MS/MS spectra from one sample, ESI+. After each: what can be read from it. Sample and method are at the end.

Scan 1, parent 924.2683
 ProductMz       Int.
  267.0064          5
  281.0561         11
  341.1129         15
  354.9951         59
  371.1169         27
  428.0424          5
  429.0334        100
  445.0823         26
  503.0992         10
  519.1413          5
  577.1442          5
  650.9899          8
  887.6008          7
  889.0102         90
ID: Reads as siloxane background ion. This scan alone may not settle the call. Estimated probability 0.93. Retention time: 1052 s.

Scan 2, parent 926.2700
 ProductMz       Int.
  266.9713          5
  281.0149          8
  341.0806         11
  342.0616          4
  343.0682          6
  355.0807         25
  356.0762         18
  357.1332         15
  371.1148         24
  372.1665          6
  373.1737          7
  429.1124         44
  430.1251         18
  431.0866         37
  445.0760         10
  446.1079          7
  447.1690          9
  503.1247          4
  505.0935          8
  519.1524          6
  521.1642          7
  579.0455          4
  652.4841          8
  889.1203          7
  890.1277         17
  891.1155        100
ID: Reads as siloxane background ion. This scan alone may not settle the call. Estimated probability 0.92. Retention time: 1052 s.

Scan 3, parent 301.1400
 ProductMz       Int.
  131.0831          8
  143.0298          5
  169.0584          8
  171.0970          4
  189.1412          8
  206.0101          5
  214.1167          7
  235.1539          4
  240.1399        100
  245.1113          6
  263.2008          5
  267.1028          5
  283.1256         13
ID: Best ion formula, uncertain: C16H22NaO4+. This scan alone may not settle the call. Retention time: 1058 s.

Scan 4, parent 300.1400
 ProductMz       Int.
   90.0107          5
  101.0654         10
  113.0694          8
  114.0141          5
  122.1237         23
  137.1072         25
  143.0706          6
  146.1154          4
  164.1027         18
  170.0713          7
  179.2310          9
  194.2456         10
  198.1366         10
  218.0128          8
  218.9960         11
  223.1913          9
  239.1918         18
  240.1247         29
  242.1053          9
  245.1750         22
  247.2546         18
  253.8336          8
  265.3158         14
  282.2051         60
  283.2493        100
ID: No formula scored well. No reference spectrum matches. Retention time: 1059 s.

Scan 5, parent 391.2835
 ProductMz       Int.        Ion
   97.0645         38   C6H9O+
  109.0645         39   C7H9O+
  113.0597          7  C6H9O2+
  123.0801          5  C8H11O+
  149.0232        100  C8H5O3+
  150.0265         45
  167.0335          5  C8H7O4+
  256.9643          9
  328.8344         14
  369.1398          8
  374.3791         22
ID: Ion C24H39O4+, likely [M+H]+ of C24H38O4; structure open. Estimated probability 0.84. Retention time: 1064 s.
Chance of each structure for C24H38O4 [M+H]+: Dioctyl Phthalate, CCCCCCCCOC(=O)c1ccccc1C(=O)OCCCCCCCC, p=0.10; none of these, p=0.90

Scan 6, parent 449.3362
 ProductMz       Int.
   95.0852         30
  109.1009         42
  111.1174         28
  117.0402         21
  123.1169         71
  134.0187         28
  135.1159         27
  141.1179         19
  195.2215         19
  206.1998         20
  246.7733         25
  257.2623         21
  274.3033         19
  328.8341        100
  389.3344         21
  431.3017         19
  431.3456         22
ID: Small ions: 123.1169 C9H15+, 111.1174 C8H15+, 109.1009 C8H13+, 95.0852 C7H11+. No formula scored well. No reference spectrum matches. Retention time: 1070 s.

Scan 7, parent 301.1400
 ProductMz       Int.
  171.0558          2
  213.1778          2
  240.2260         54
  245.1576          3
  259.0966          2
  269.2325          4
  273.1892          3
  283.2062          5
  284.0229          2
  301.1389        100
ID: The ion is C16H22NaO4+. Another ion of the same compound would help confirm this. Retention time: 1082 s.

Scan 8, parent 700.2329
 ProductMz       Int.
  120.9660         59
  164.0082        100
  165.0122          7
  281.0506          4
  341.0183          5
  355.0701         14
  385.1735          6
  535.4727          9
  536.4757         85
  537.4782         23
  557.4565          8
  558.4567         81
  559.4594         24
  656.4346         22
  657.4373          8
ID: Reads as siloxane background ion. This scan alone may not settle the call. Estimated probability 0.93. Retention time: 1086 s.

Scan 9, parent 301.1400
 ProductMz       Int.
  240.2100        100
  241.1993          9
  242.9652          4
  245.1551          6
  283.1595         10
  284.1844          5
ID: The ion is C16H22NaO4+. Another ion of the same compound would help confirm this. Retention time: 1097 s.

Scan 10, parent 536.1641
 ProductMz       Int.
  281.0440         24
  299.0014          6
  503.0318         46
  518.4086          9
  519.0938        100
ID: Reads as siloxane background ion. This scan alone may not settle the call. Estimated probability 0.93. Retention time: 1107 s.

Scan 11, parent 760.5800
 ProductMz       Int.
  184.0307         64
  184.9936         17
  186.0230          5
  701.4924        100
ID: The ion is C42H83NO8P+. This scan alone may not settle the call. Retention time: 1136 s.

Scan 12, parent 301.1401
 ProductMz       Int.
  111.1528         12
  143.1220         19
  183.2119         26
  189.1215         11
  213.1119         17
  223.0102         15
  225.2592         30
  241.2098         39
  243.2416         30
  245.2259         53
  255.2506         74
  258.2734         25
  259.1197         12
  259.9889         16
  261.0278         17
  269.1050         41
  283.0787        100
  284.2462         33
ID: The ion is C16H22NaO4+. Another ion of the same compound would help confirm this. Retention time: 1143 s.

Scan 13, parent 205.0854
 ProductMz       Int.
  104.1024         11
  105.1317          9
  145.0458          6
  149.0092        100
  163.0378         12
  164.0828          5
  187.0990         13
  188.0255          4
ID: Best ion formula, uncertain: C12H13O3+. This scan alone may not settle the call. Some main peaks are unassigned, so the spectrum may be mixed. Retention time: 1144 s.

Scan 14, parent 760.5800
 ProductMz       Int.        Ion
  184.0732        100 C5H15NO4P+
  185.0768         24
  186.0775          9
  577.5624         29
  701.5554         15
ID: A weak lead: PC 34:1, C42H82NO8P, [M+H]+. This scan alone may not settle the call. Estimated probability 0.65. Retention time: 1146 s.

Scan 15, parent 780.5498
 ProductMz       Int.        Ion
  146.9818         93 C2H5NaO4P+
  184.0733         11
  465.2372          6 C23H39NaO6P+
  575.5036         50 C37H67O4+
  597.4850        100
  721.4773         29 C39H71NaO8P+ loss of C3H9N
  780.5522         10 precursor
ID: Ion C42H80NNaO8P+, likely [M+Na]+ of C42H80NO8P; structure open. Class: Glycerophospholipids. Estimated probability 0.83. Retention time: 1146 s.

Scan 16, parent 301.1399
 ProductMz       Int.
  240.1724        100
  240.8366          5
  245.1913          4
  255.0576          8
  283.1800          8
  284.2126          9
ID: The ion is C16H22NaO4+. Another ion of the same compound would help confirm this. Retention time: 1184 s.

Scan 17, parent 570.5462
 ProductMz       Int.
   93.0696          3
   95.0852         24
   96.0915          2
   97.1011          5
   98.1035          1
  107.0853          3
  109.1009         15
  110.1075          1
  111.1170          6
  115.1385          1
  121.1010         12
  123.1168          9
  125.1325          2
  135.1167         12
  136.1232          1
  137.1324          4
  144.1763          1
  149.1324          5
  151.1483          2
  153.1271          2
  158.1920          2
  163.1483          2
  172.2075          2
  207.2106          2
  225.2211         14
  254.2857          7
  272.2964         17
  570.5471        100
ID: Small ions: 163.1483 C12H19+, 153.1271 C10H17O+, 151.1483 C11H19+, 149.1324 C11H17+, 137.1324 C10H17+, 135.1167 C10H15+, 125.1325 C9H17+, 123.1168 C9H15+, 121.1010 C9H13+, 111.1170 C8H15+, 109.1009 C8H13+, 107.0853 C8H11+, 97.1011 C7H13+, 95.0852 C7H11+, 93.0696 C7H9+. No formula scored well. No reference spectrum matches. Retention time: 1186 s.

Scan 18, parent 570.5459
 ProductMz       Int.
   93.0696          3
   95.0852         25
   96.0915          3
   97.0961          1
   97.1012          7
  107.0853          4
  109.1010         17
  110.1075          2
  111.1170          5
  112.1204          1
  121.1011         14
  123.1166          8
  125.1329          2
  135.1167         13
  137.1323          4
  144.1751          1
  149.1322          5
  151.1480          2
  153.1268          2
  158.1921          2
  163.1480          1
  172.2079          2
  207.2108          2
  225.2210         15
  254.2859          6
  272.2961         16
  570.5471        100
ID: Small ions: 163.1480 C12H19+, 151.1480 C11H19+, 149.1322 C11H17+, 137.1323 C10H17+, 135.1167 C10H15+, 125.1329 C9H17+, 123.1166 C9H15+, 121.1011 C9H13+, 111.1170 C8H15+, 109.1010 C8H13+, 107.0853 C8H11+, 97.1012 C7H13+, 95.0852 C7H11+, 93.0696 C7H9+. No formula scored well. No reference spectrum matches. Retention time: 1197 s.

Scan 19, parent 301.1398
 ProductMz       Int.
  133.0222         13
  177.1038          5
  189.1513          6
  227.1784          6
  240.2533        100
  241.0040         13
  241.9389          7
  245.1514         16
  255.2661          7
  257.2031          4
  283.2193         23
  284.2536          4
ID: The ion is C16H22NaO4+. Another ion of the same compound would help confirm this. Retention time: 1203 s.

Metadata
Source: Homo sapiens
Mass spectrometer: LTQ Velos ETD
Method: LC-MS/MS lipidomics, positive mode
Material: cerebrospinal fluid
Clinical group: undiagnosed disease patient or relative
Project: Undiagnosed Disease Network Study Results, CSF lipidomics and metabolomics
